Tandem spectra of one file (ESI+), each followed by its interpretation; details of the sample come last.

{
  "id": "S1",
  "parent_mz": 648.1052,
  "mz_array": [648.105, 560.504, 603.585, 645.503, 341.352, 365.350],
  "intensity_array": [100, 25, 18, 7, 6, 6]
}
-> Reads as inorganic or metal-containing ion. Eluted at 11.4 min.

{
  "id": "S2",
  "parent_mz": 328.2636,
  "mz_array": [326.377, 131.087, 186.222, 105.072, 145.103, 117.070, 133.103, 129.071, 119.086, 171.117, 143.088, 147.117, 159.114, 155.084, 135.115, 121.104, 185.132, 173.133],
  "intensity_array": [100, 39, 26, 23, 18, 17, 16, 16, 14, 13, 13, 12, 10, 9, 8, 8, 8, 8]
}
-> Fragments with one fitting formula: 173.133 C13H17+, 171.117 C13H15+, 147.117 C11H15+, 129.071 C10H9+, 119.086 C9H11+, 117.070 C9H9+. Eluted at 8.0 min.

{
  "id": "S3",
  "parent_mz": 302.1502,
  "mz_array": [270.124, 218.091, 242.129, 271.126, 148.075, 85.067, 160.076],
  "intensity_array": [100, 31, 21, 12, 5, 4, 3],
  "label": ["C15H16N3O2+ (loss of CH4O)", "", "C14H16N3O+ (loss of C2H4O2)", "", "C9H10NO+ (loss of C7H10N2O2)", "", ""]
}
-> Ion formula probably C16H20N3O3+. This ion alone may not settle the call. Eluted at 3.9 min.

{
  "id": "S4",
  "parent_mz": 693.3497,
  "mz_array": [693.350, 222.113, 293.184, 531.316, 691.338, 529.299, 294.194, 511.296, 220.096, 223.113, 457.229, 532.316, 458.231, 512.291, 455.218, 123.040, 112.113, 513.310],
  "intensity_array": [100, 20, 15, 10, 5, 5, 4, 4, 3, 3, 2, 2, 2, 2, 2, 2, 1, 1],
  "label": ["C37H49N4O9+ precursor", "C12H16NO3+", "", "", "", "C25H43N3O9+•", "C16H26N2O3+•", "C33H39N2O3+ (loss of C4H10N2O6)", "C12H14NO3+", "C16H15O+", "C20H33N4O8+", "", "", "C32H38N3O3+ (loss of C5H11NO6)", "C25H31N2O6+", "C2H7N2O4+", "C7H14N+", ""]
}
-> [M+H]+ of C37H48N4O9, probably O=C(C=Cc1ccc(O)c(O)c1)NCCCN(CCCCNCCCNC(=O)CCc1ccc(O)c(O)c1)C(=O)CCc1ccc(O)c(O)c1. Likely class: Phenols. Eluted at 3.8 min.
Chance of each structure for C37H48N4O9 [M+H]+: O=C(C=Cc1ccc(O)c(O)c1)NCCCN(CCCCNCCCNC(=O)CCc1ccc(O)c(O)c1)C(=O)CCc1ccc(O)c(O)c1, p=0.72; something else, p=0.28

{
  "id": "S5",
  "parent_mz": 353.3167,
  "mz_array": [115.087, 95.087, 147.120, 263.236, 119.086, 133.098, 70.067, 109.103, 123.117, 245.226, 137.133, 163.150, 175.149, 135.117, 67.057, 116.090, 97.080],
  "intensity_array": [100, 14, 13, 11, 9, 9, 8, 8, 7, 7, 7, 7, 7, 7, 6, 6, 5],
  "label": ["C5H11N2O+", "", "", "C18H31O+ (loss of C3H10N2O)", "C9H11+", "", "", "", "C9H15+", "C18H29+ (loss of C3H12N2O2)", "C10H17+", "", "C13H19+ (loss of C8H22N2O2)", "C10H15+", "", "", ""]
}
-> Likely formula C21H40N2O2 ([M+H]+, ion C21H41N2O2+). Likely class: Carboxylic acids and derivatives. Eluted at 8.1 min.
Chance of each structure for C21H40N2O2 [M+H]+: CCCCCCCCCCCCCCCC(=O)NC1CCCNC1=O (in silico), p=0.19; something else, p=0.81

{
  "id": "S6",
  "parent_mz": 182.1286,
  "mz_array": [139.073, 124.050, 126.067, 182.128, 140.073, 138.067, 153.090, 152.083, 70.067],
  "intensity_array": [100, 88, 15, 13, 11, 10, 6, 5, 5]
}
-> The ion is C9H16N3O+. This scan alone may not settle the call. Eluted at 3.3 min.

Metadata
Source given for the study: food metagenome
Instrument: maXis
Study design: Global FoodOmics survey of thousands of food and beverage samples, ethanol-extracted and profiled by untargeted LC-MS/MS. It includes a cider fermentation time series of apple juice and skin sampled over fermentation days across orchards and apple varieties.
Sample metadata: material: food; method: C18 reverse phase, positive ESI, maXis Impact HD; extract: ethanol-water
Study: GFOP - Food - Plate1-26;28
MassIVE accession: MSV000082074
